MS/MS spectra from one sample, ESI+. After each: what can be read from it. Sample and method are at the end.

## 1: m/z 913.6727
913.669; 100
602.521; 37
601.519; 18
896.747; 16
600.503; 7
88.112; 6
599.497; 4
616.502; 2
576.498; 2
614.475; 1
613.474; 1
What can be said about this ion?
Ion formula probably C57H94KO6+. Eluted at 9.7 min.
Annotated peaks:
- 599.497 C41H68K+
- 600.503 C41H69K+•
- 601.519 C39H69O4+
- 602.521 C41H71K+•
- 913.669 C57H94KO6+ (precursor)

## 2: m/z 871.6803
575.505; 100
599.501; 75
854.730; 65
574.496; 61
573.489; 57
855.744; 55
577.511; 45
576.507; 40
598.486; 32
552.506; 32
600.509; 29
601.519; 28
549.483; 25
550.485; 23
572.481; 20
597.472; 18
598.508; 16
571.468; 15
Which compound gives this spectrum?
Ion formula probably C55H92NaO6+. The call may need more than this one scan. Eluted at 10.2 min.
Annotated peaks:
- 549.483 C33H66NaO4+
- 571.468 C35H64NaO4+
- 575.505 C37H67O4+

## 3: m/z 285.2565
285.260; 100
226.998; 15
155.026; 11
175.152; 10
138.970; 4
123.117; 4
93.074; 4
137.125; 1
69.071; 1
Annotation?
Fragments with one fitting formula: 123.117 C9H15+, 69.071 C5H9+. Eluted at 10.7 min.

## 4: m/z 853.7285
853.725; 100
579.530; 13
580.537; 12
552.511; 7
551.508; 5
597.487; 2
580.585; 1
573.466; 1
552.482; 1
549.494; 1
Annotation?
Ion formula probably C53H98NaO6+. Eluted at 11.1 min.
Annotated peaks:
- 579.530 C35H72NaO4+
- 597.487 C37H66NaO4+
- 853.725 C53H98NaO6+ (precursor)

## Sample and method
Sample metadata: run type: pooled QC
Study: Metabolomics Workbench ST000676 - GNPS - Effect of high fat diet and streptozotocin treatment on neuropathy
